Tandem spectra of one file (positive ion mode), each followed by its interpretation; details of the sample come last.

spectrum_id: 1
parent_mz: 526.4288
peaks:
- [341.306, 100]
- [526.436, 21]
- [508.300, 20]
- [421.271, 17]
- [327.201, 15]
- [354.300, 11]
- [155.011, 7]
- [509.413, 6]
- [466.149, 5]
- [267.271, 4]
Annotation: Tentative composition C27H60NO8+. A better scan would help confirm this. Much of the strong signal is not assigned to this ion. Retention time: 99 s.

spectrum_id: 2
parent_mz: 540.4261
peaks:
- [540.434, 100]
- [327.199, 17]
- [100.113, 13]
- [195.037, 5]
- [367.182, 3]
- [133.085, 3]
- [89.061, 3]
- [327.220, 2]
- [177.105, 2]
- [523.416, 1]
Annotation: By mass alone: 100.113 C6H14N+, 89.061 C4H9O2+. Often a marker: 89.061 (polyethylene glycol unit); isomers are possible. Retention time: 99 s.

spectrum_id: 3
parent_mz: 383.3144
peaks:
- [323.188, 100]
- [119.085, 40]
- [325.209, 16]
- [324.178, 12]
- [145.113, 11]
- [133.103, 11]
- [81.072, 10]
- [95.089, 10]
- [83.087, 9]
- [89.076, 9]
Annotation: By mass alone: 119.085 C9H11+, 83.087 C6H11+. Retention time: 119 s.

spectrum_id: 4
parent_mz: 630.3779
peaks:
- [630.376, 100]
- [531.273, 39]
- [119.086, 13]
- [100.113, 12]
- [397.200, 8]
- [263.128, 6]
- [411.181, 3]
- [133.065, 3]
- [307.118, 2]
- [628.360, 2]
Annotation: Tentative formulas, best first: C39H52NO6+ 0.20; C32H57NO9P+ 0.11. By mass alone: 119.086 C9H11+, 100.113 C6H14N+. Retention time: 135 s.

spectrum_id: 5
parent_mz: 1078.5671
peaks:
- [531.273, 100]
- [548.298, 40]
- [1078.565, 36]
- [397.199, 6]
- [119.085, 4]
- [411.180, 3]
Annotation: Tentative composition C66H80NO12+. This ion alone may not settle the call. Much of the strong signal is not assigned to this ion. Retention time: 138 s.

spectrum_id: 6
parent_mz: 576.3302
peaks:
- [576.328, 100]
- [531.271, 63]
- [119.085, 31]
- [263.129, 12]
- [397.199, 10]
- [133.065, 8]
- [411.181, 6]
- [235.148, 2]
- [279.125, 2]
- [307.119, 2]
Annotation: Tentative formulas, best first: C28H51NO9P+ 0.21. By mass alone: 119.085 C9H11+. Retention time: 137 s.

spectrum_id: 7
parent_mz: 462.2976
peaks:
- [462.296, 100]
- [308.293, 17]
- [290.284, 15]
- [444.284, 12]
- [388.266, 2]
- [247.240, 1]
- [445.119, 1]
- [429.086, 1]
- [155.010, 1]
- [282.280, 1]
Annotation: Tentative composition C23H45NO6P+. This ion alone may not settle the call. Retention time: 102 s.

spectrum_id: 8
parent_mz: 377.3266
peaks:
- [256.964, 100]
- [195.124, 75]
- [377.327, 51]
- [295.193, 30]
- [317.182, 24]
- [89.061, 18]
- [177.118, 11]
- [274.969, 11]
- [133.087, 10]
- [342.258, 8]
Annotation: Tentative composition C21H45O5+. Retention time: 136 s.

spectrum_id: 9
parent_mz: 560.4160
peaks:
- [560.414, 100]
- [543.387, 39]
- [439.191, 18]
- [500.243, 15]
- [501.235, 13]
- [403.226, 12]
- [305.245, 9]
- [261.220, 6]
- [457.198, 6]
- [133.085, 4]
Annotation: Tentative composition C30H58NO8+. A better scan would help confirm this. Retention time: 104 s.

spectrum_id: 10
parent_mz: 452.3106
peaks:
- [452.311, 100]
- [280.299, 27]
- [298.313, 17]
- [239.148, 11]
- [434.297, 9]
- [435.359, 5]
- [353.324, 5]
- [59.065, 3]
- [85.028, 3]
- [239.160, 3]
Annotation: Tentative formulas, best first: C24H42N3O5+ 0.34. Retention time: 145 s.

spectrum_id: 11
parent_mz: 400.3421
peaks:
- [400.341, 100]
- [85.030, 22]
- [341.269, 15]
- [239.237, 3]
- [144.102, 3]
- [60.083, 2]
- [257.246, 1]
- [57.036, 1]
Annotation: Ion formula C23H46NO4+; adduct and structure open. A better scan would help confirm this. Retention time: 103 s.

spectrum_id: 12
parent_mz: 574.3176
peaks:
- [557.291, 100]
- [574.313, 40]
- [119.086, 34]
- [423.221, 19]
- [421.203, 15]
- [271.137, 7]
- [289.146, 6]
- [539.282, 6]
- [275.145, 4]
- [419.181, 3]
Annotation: By mass alone: 119.086 C9H11+. Retention time: 107 s.

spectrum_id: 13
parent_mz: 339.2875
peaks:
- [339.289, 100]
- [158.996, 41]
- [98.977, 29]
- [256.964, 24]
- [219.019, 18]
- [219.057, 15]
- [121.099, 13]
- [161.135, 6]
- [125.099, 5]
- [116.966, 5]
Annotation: Unknown. Retention time: 108 s.

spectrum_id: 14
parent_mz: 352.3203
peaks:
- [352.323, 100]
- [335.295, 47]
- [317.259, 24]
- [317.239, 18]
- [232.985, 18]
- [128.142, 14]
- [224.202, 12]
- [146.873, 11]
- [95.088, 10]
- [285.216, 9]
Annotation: Tentative composition C22H42NO2+. Retention time: 116 s.

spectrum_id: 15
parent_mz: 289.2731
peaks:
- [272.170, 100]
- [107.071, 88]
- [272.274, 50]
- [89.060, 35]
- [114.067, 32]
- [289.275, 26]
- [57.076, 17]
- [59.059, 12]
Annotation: Tentative composition C17H37O3+. A better scan would help confirm this. Retention time: 146 s.

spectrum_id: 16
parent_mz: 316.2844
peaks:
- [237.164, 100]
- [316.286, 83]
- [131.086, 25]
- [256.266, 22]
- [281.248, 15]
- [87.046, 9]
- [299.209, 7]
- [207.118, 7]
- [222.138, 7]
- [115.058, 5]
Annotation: Precursor loses H2O + NH3 to 281.248, C2H4O2 to 256.266. Retention time: 123 s.

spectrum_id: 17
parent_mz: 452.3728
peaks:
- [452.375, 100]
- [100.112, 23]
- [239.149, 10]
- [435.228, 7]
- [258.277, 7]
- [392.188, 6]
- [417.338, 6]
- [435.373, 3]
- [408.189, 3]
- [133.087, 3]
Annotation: Precursor loses H2O + NH3 to 417.338. By mass alone: 133.087 C6H13O3+, 100.112 C6H14N+. Retention time: 102 s.

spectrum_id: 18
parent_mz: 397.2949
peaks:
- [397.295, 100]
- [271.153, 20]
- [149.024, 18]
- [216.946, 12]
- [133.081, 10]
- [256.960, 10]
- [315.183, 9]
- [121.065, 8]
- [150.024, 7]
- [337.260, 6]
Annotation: Tentative composition C23H41O5+. Retention time: 101 s.

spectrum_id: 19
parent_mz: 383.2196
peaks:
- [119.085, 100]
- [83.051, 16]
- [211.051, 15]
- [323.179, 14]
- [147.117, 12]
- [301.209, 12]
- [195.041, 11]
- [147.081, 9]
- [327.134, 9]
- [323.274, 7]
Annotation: By mass alone: 147.117 C11H15+, 119.085 C9H11+. Retention time: 142 s.

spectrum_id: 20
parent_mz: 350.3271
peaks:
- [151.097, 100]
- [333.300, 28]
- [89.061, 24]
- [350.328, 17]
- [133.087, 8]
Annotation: [M+NH4]+ of C19H40O4; a weak lead is 2-[2-(2-tridecoxyethoxy)ethoxy]ethanol, CCCCCCCCCCCCCOCCOCCOCCO or something close to it. Class: Organooxygen compounds. Retention time: 141 s.
Assigned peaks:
- 151.097: C6H15O4+ (loss of C13H29N)
- 333.300: C19H41O4+ (loss of NH3)
- 350.328: C19H44NO4+ precursor
Candidates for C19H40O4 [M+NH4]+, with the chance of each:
- 2-[2-(2-tridecoxyethoxy)ethoxy]ethanol, CCCCCCCCCCCCCOCCOCCOCCO: 0.51
- none of these: 0.49

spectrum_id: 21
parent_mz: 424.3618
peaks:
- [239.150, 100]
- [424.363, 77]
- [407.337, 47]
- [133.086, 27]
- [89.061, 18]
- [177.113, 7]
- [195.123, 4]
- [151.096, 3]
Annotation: [M+NH4]+ of C22H46O6; probably Laureth-5, CCCCCCCCCCCCOCCOCCOCCOCCOCCO or a near isomer. Class: Organooxygen compounds. Retention time: 108 s.
Assigned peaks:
- 239.150: C10H23O6+ (loss of C12H27N)
- 407.337: C22H47O6+ (loss of NH3)
- 424.363: C22H50NO6+ precursor
Candidates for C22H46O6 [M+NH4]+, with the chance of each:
- Laureth-5, CCCCCCCCCCCCOCCOCCOCCOCCOCCO: 0.78
- CCCCCCCCCCC(C)OCCOCCOCCOCCOCCO: 0.04
- none of these: 0.18

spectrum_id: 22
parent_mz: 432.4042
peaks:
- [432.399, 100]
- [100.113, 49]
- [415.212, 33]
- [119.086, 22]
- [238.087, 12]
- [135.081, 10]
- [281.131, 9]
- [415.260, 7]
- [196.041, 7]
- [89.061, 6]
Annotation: By mass alone: 119.086 C9H11+, 100.113 C6H14N+, 89.061 C4H9O2+. Retention time: 145 s.

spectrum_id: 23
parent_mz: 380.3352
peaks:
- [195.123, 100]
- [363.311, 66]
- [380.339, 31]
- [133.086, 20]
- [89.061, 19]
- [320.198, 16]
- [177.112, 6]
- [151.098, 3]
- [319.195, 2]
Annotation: [M+NH4]+ of C20H42O5; probably 3,6,9,12-Tetraoxatetracosan-1-ol, CCCCCCCCCCCCOCCOCCOCCOCCO or a near isomer. Class: Organooxygen compounds. Retention time: 114 s.
Assigned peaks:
- 195.123: C8H19O5+ (loss of C12H27N)
- 363.311: C20H43O5+ (loss of NH3)
- 380.339: C20H46NO5+ precursor
Candidates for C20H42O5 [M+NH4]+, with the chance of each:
- 3,6,9,12-Tetraoxatetracosan-1-ol, CCCCCCCCCCCCOCCOCCOCCOCCO: 0.79
- 2-[2-[2-[2-(3-methylundecoxy)ethoxy]ethoxy]ethoxy]ethanol, CCCCCCCCC(C)CCOCCOCCOCCOCCO: 0.04
- none of these: 0.17

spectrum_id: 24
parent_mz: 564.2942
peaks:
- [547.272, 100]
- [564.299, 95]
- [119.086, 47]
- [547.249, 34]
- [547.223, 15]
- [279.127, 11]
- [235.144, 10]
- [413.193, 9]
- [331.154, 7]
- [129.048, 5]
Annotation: Precursor loses NH3 to 547.272. By mass alone: 119.086 C9H11+. Retention time: 97 s.

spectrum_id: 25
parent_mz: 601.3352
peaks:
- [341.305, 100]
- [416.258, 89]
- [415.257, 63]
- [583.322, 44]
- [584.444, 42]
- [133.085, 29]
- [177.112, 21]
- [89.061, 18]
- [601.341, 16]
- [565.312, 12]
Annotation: A weak lead: LPI 18:0, C27H53O12P, [M+H]+. Retention time: 102 s.
Assigned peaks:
- 89.061: C4H9O2+
- 133.085: C6H13O3+
- 177.112: C8H17O4+
- 341.305: C21H41O3+
- 416.258: C25H36O5+•
- 565.312: C27H50O10P+ (loss of 2 H2O)
- 601.341: C27H54O12P+ precursor

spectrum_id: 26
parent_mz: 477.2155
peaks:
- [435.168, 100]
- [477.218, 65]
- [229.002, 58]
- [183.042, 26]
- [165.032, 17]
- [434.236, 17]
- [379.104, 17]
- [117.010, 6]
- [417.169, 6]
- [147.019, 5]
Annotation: Tentative formulas, best first: C20H40NaO7P2+ 0.12. Retention time: 104 s.

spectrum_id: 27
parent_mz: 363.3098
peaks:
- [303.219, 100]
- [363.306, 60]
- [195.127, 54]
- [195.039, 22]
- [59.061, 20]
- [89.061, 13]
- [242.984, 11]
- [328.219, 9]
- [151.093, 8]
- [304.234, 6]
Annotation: By mass alone: 89.061 C4H9O2+, 59.061 C2H7N2+. Retention time: 114 s.

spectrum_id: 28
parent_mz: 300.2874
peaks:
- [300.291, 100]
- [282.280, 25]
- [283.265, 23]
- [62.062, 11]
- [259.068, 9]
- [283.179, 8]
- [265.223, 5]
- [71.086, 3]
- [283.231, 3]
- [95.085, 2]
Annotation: [M+H]+ of C18H37NO2; a weak lead is Palmitoylethanolamide, CCCCCCCCCCCCCCCC(=O)NCCO or something close to it. Retention time: 146 s.
Assigned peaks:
- 71.086: C5H11+
- 95.085: C7H11+
- 282.280: C18H36NO+ (loss of H2O)
- 283.265: C18H35O2+ (loss of NH3)
- 300.291: C18H38NO2+ precursor
Candidates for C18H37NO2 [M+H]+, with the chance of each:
- Palmitoylethanolamide, CCCCCCCCCCCCCCCC(=O)NCCO: 0.53
- none of these: 0.47

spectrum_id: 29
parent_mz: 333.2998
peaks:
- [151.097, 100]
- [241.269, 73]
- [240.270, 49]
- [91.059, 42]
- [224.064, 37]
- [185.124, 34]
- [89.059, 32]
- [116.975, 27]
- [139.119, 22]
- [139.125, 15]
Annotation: Tentative composition C19H41O4+. A better scan would help confirm this. Retention time: 144 s.

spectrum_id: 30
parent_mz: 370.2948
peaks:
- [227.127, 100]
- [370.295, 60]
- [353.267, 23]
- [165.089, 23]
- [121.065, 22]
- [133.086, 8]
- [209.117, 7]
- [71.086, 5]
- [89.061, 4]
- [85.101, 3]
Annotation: Ion formula C21H40NO4+; adduct and structure open. A better scan would help confirm this. Retention time: 101 s.

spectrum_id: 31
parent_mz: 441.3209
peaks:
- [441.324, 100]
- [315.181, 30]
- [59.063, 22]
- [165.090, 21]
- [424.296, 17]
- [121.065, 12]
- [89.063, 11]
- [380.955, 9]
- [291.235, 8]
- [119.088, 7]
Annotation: Tentative composition C25H45O6+. This ion alone may not settle the call. Retention time: 98 s.

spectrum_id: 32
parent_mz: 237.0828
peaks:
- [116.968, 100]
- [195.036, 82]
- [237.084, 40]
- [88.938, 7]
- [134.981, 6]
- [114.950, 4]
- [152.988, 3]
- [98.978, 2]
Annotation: Likely calcium adduct ion: CaC8H21O3S+. Retention time: 146 s.

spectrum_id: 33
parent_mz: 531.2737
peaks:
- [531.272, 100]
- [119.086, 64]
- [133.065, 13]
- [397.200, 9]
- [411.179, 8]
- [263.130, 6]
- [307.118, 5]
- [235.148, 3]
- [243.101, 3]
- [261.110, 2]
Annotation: Tentative composition C33H39O6+. This ion alone may not settle the call. Retention time: 137 s.
Assigned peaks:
- 119.086: C9H11+
- 133.065: C9H9O+
- 235.148: C18H19+
- 263.130: C15H19O4+
- 307.118: C16H19O6+
- 397.200: C24H29O5+ (loss of C9H10O)
- 411.179: C24H27O6+ (loss of C9H12)
- 531.272: C33H39O6+ precursor

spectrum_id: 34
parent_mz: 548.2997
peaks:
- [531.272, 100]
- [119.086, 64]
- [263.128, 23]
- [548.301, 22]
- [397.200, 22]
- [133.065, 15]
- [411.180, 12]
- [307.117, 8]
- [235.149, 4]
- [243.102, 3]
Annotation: Ion C33H42NO6+, likely [M+NH4]+ of C33H38O6; structure open. Retention time: 137 s.
Assigned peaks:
- 119.086: C9H11+
- 133.065: C9H9O+
- 263.128: C15H19O4+
- 307.117: C16H19O6+
- 397.200: C24H29O5+ (loss of C9H13NO)
- 411.180: C24H27O6+ (loss of C9H15N)
- 548.301: C33H42NO6+ precursor

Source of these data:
Organism or sample type: Mus musculus
This injection: method: QTOF positive mode; genotype: ob/+ heterozygote; time: 36 weeks of age; material: sciatic nerve; treatment: high-fat diet (54% kcal lard); strain: BTBR
Title: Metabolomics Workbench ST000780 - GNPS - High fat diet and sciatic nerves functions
Keywords: Metabolomics Workbench, ST000780, MS analysis
